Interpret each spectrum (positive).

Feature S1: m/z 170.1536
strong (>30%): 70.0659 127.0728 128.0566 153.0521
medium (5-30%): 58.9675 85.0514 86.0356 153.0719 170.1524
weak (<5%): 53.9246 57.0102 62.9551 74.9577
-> C10H20NO+; most likely C10H19NO as [M+H]+. No structure assigned. Much of the strong signal is not assigned to this ion. Retention 432 s.

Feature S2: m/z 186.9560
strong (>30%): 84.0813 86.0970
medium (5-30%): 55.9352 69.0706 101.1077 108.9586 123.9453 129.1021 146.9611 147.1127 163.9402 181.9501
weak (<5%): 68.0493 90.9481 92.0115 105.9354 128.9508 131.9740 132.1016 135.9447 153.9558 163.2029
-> Reads as inorganic or metal-containing ion. (p = 0.80). Retention 440 s.

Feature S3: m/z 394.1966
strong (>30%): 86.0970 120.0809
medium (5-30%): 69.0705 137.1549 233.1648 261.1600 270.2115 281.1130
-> [M+H]+ of C19H27N3O6; a weak lead is Ile-Phe-Asp, CCC(C)C(N)C(=O)NC(Cc1ccccc1)C(=O)NC(CC(=O)O)C(=O)O or something close to it. Likely class: Carboxylic acids and derivatives. (p = 0.51). Retention 457 s.
Fragment ions: 281.1130: C13H17N2O5+; 261.1600: C15H21N2O2+; 233.1648: C14H21N2O+; 120.0809: C8H10N+; 86.0970: C5H12N+; 69.0705: C5H9+
Candidates for C19H27N3O6 [M+H]+, with the chance of each: Ile-Phe-Asp, CCC(C)C(N)C(=O)NC(Cc1ccccc1)C(=O)NC(CC(=O)O)C(=O)O, p=0.51; Leu-Phe-Asp, CC(C)CC(N)C(=O)NC(Cc1ccccc1)C(=O)NC(CC(=O)O)C(=O)O, p=0.09; something else, p=0.40

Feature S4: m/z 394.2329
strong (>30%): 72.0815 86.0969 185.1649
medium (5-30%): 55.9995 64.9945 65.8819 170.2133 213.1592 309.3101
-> [M+H]+ of C20H31N3O5; a weak lead is Leu-Val-Tyr, CC(C)CC(N)C(=O)NC(C(=O)NC(Cc1ccc(O)cc1)C(=O)O)C(C)C or something close to it. Likely class: Polypeptides. (p = 0.52). Retention 472 s.
Fragment ions: 185.1649: C10H21N2O+; 86.0969: C5H12N+; 72.0815: C4H10N+
Candidates for C20H31N3O5 [M+H]+, with the chance of each: Leu-Val-Tyr, CC(C)CC(N)C(=O)NC(C(=O)NC(Cc1ccc(O)cc1)C(=O)O)C(C)C, p=0.41; Ile-Val-Tyr, CCC(C)C(N)C(=O)NC(C(=O)NC(Cc1ccc(O)cc1)C(=O)O)C(C)C, p=0.12; something else, p=0.47

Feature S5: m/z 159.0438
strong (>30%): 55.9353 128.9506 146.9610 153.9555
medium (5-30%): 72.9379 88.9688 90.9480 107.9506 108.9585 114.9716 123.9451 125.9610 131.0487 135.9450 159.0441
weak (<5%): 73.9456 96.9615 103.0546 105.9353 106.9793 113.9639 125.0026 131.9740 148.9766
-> Best ion formula, uncertain: C10H7O2+. The call may need more than this one scan. Much of the strong signal is not assigned to this ion. Retention 541 s.

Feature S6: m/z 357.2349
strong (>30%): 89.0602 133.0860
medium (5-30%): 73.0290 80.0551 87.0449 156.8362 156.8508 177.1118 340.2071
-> By mass alone: 133.0860 C6H13O3+, 89.0602 C4H9O2+, 73.0290 C3H5O2+. Commonly read as 133.0860 (polyethylene glycol unit), 89.0602 (polyethylene glycol unit), though other structures fit. Retention 734 s.

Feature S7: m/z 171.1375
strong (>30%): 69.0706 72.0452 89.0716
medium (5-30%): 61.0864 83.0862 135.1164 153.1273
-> C10H19O2+; most likely C10H18O2 as [M+H]+. No structure assigned. Retention 746 s.

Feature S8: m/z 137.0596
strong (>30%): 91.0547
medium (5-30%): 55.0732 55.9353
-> C8H9O2+; most likely C8H8O2 as [M+H]+. No structure assigned. (p = 0.89). Retention 800 s.
Fragment ions: 91.0547: C7H7+ (loss of CH2O2)
Candidates for C8H8O2 [M+H]+, with the chance of each: Phenylacetic acid, O=C(O)Cc1ccccc1, p=0.27; 2-Hydroxyacetophenone, O=C(CO)c1ccccc1, p=0.04; something else, p=0.69

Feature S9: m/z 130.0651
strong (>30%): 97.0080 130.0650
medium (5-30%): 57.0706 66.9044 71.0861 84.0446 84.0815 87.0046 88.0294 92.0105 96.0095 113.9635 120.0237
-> Best ion formula, uncertain: C9H8N+. The call may need more than this one scan. Much of the strong signal is not assigned to this ion. Retention 825 s.

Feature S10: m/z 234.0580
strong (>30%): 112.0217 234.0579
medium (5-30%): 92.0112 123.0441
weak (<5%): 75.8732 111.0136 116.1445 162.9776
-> Ranked ion formulas (unconfirmed): C12H12NO2S+ (score 0.90, explains 67%). The first would be C12H11NO2S as [M+H]+. Under C12H12NO2S+: main product ions: 123.0441 C7H7O2+, 112.0217 C5H6NS+. Retention 834 s.

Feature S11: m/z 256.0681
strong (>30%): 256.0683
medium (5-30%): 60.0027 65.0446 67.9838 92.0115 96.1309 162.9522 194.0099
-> Best ion formula, uncertain: C15H11O4+. The selected precursor is its M+1 isotope peak. Retention 905 s.

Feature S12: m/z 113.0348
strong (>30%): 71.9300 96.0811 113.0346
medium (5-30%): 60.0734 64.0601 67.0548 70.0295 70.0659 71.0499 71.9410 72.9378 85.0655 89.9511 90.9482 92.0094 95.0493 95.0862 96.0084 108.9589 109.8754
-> Best ion formula, uncertain: C4H5N2O2+. Much of the strong signal is not assigned to this ion. Retention 931 s.

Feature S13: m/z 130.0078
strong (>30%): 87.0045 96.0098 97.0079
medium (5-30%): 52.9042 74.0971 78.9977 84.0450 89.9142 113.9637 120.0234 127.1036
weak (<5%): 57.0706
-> Unassigned. Retention 1379 s.

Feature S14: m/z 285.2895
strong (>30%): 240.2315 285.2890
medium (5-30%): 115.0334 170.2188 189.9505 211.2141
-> Ion formula C17H37N2O+; adduct and structure open. A better scan would help confirm this. Retention 1412 s.

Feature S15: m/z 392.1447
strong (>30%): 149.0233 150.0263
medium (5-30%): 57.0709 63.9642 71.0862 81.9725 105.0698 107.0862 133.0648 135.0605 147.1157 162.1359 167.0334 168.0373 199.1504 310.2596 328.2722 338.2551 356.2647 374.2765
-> By mass alone: 149.0233 C8H5O3+, 133.0648 C9H9O+, 107.0862 C8H11+, 105.0698 C8H9+. Commonly read as 149.0233 (phthalate), though other structures fit. Retention 1523 s.

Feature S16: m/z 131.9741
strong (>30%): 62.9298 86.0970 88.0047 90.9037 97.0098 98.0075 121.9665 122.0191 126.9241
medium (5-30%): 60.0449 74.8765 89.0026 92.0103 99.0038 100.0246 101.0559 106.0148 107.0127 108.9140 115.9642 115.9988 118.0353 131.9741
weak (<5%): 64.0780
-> Not annotated. Retention 1686 s.

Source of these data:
Instrument: Q Exactive
Study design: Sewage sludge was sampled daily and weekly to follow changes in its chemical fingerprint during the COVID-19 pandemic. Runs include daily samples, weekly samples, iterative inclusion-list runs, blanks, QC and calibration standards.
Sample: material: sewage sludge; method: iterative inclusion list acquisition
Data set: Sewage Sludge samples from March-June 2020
